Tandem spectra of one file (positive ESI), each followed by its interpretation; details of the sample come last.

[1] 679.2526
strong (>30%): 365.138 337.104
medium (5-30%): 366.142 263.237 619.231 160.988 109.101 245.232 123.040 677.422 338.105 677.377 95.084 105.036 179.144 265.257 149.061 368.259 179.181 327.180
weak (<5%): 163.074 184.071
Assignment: Precursor loses C2H4O2 to 619.231. Small ions: 109.101 C8H13+. Formula: undetermined. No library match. It comes off at 291 s.

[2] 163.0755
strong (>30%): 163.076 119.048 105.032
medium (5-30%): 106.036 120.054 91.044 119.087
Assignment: The ion is C10H11O2+. A better scan would help confirm this. It comes off at 305 s.

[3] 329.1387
strong (>30%): 149.059 [C9H9O2+] 163.076 [C10H11O2+] 119.049 [C8H7O+] 105.033 [C7H5O+]
medium (5-30%): 91.055 [C7H7+] 180.092 145.106
weak (<5%): 77.037 85.066 [C5H9O+] 121.054 156.132 293.212 81.070 [C6H9+] 189.163 174.145 217.122 223.081 239.235 186.052 119.087 183.111 77.005
Assignment: Tentatively 2-(2-benzoyloxyethoxy)ethyl 4-methylbenzoate, Cc1ccc(C(=O)OCCOCCOC(=O)c2ccccc2)cc1 (C19H20O5, [M+H]+). Likely class: Benzene and substituted derivatives. Confidence 0.57. It comes off at 306 s.
Possible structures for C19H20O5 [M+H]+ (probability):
2-(2-benzoyloxyethoxy)ethyl 4-methylbenzoate, Cc1ccc(C(=O)OCCOCCOC(=O)c2ccccc2)cc1, p=0.57
none of these, p=0.43

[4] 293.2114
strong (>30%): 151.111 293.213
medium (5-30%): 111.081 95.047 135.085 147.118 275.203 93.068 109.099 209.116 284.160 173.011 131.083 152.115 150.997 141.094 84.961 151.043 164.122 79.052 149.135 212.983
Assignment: Small ions: 151.111 C10H15O+. Ranked ion formulas (unconfirmed): C18H29O3+ (16% of fragment height). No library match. It comes off at 298 s.

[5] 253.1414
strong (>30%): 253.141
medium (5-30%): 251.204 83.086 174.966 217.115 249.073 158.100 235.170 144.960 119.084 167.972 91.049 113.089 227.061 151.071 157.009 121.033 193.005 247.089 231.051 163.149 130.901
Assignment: Tentative composition C12H22NaO4+. A better scan would help confirm this. It comes off at 300 s.

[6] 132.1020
strong (>30%): 86.096 [C5H12N+ (CH2O2 lost)]
medium (5-30%): 132.102 [C6H14NO2+ (precursor)] 87.099 88.006 79.997 84.079
weak (<5%): 108.914 113.966
Assignment: Tentatively Leucine, CC(C)CC(N)C(=O)O or a related isomer (C6H13NO2, [M+H]+). Likely class: Carboxylic acids and derivatives. Confidence 0.51. It comes off at 306 s.
Possible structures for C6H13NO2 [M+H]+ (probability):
Leucine, CC(C)CC(N)C(=O)O, p=0.51
Isoleucine, CCC(C)C(N)C(=O)O, p=0.07
none of these, p=0.42

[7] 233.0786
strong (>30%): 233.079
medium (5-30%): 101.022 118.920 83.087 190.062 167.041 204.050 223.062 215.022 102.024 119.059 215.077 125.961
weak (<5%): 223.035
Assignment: Tentative composition C11H14NaO4+. A better scan would help confirm this. It comes off at 300 s.

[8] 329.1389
strong (>30%): 149.059 [C9H9O2+] 163.075 [C10H11O2+] 119.049 [C8H7O+]
medium (5-30%): 77.005 105.034 93.071 [C7H9+] 95.090 156.138 81.069 [C6H9+] 150.063 181.052 240.096 190.088 327.274 109.061 233.112 199.148 [C15H19+] 141.019 166.094 319.178 288.174 313.121
Assignment: Tentative composition C19H21O5+. Confidence 0.64. It comes off at 307 s.

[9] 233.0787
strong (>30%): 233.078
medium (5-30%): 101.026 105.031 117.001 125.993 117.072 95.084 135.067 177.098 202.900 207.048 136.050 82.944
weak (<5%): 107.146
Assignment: Tentative composition C11H14NaO4+. A better scan would help confirm this. It comes off at 301 s.

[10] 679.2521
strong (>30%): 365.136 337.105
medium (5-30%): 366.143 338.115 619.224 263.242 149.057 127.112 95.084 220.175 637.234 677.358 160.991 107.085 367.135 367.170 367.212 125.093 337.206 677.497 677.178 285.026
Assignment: Small ions: 127.112 C8H15O+, 107.085 C8H11+. Formula: undetermined. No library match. It comes off at 291 s.

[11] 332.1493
strong (>30%): 149.060 [C9H9O2+]
medium (5-30%): 105.033 [C7H5O+] 150.059 81.068 93.069 [C7H9+]
weak (<5%): 91.055 [C7H7+] 145.014 295.228 112.971 191.106 [C12H15O2+] 131.085 [C10H11+] 178.982 149.094 159.117 125.091 195.139 148.991 151.079 216.102 125.132 205.195 277.183
Assignment: Tentative composition C18H22NO5+. Confidence 0.90. It comes off at 275 s.

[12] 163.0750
strong (>30%): 163.074 [C10H11O2+ (precursor)] 105.033 [C7H5O+ (C3H6O lost)]
medium (5-30%): 77.039 [C6H5+ (C4H6O2 lost)] 119.051 118.983 84.962 123.014 127.966 109.098 140.028
Assignment: The ion is C10H11O2+. A better scan would help confirm this. Confidence 0.94. It comes off at 303 s.
Possible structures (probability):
CC(C)C(=O)c1ccc(O)c(O)c1 as [M+H-H2O]+, p=0.23
Allyl benzoate, C=CCOC(=O)c1ccccc1 as [M+H]+, p=0.04
Benzoylacetone, CC(=O)CC(=O)c1ccccc1 as [M+H]+, p=0.03
none of these, p=0.70

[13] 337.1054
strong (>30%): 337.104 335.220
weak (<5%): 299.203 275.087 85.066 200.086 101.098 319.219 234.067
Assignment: Tentative composition C18H18NaO5+. Another ion of the same compound would help confirm this. It comes off at 274 s.

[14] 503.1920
strong (>30%): 149.060 [C9H9O2+] 105.033 [C7H5O+]
medium (5-30%): 193.087 150.063 347.170 77.039 [C6H5+] 99.040 501.318 80.060 179.009 106.038
weak (<5%): 95.082 197.089 348.178 337.124 196.987 457.235 209.156 449.077 229.132 348.126 152.078
Assignment: C26H31O10+; most likely C26H30O10 as [M+H]+. No structure assigned. A better scan would help confirm this. Confidence 0.91. It comes off at 295 s.
Possible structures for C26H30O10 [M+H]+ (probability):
O=C(CCC(=O)OCCOCCOC(=O)c1ccccc1)OCCOCCOC(=O)c1ccccc1 (in silico), p=0.20
none of these, p=0.80

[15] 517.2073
strong (>30%): 149.060 [C9H9O2+]
medium (5-30%): 105.034 [C7H5O+] 150.062 193.084 184.074
weak (<5%): 113.059 [C6H9O2+] 307.121 515.276
Assignment: Tentative composition C27H33O10+. Another ion of the same compound would help confirm this. Confidence 0.68. It comes off at 309 s.

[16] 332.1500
strong (>30%): 149.060 [C9H9O2+ (*CCOC(=O)c1ccccc1)] 105.033 [C7H5O+ benzoyl]
medium (5-30%): 150.063
weak (<5%): 215.022
Assignment: Likely Diethylene glycol dibenzoate, O=C(OCCOCCOC(=O)c1ccccc1)c1ccccc1 (C18H18O5, [M+NH4]+). A better scan would help confirm this. Confidence 0.78. It comes off at 294 s.
Possible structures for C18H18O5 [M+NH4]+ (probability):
Diethylene glycol dibenzoate, O=C(OCCOCCOC(=O)c1ccccc1)c1ccccc1, p=0.78
none of these, p=0.22

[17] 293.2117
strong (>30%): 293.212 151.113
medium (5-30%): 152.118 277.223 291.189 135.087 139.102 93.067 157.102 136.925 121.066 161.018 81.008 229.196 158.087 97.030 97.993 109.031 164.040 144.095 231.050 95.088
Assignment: The ion is C18H29O3+. A better scan would help confirm this. It comes off at 299 s.

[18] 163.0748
strong (>30%): 105.034 [C7H5O+ (C3H6O lost)] 163.076 [C10H11O2+ (precursor)]
medium (5-30%): 115.040 136.025
Assignment: Tentative composition C10H11O2+. A better scan would help confirm this. Confidence 0.65. It comes off at 290 s.
Possible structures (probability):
Allyl benzoate, C=CCOC(=O)c1ccccc1 as [M+H]+, p=0.24
Benzoylacetone, CC(=O)CC(=O)c1ccccc1 as [M+H]+, p=0.07
3-hydroxypropyl benzoate, O=C(OCCCO)c1ccccc1 as [M+H-H2O]+, p=0.04
none of these, p=0.65

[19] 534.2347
strong (>30%): 149.060 [C9H9O2+]
medium (5-30%): 105.033 [C7H5O+] 193.086 [C11H13O3+] 531.367 307.119 150.063 194.087
weak (<5%): 113.058 151.063 532.367 417.153 105.070 106.041 352.138 221.148 374.187 532.503 177.110 179.075 131.051 227.125 279.945
Assignment: C27H36NO10+; most likely C27H32O10 as [M+NH4]+. No structure assigned. Likely class: Benzene and substituted derivatives. A better scan would help confirm this. Confidence 0.86. It comes off at 308 s.
Possible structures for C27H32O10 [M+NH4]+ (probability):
O=C(CCCC(=O)OCCOCCOC(=O)c1ccccc1)OCCOCCOC(=O)c1ccccc1 (in silico), p=0.13
CC(CC(=O)OCCOCCOC(=O)c1ccccc1)C(=O)OCCOCCOC(=O)c1ccccc1 (in silico), p=0.03
none of these, p=0.84

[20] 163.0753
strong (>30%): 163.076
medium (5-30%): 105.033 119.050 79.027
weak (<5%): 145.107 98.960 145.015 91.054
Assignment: The ion is C10H11O2+. A better scan would help confirm this. It comes off at 304 s.

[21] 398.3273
strong (>30%): 398.326 [C23H44NO4+ (precursor)] 85.028 [C4H5O2+]
medium (5-30%): 86.033 81.068 149.055
weak (<5%): 247.078 197.011 293.167 339.252 [C20H35O4+ (C3H9N lost)] 153.131 191.048 120.064 130.974 80.950 137.064 107.085 [C8H11+] 367.010 97.070 149.100 241.038 253.145 281.153
Assignment: Tentative composition C23H44NO4+. Likely class: Fatty Acyls. Confidence 0.56. It comes off at 302 s.

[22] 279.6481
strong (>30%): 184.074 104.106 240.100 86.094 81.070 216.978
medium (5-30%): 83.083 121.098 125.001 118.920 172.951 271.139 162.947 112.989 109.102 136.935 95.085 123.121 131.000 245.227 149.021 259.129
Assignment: Formula: undetermined. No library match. It comes off at 299 s.

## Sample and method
Sample origin: Homo sapiens
Instrument: maXis
Sample: extract: 90% EtOH; clinical group: vaginal birth; material: stool; treatment: antibiotic use within <1 month
Data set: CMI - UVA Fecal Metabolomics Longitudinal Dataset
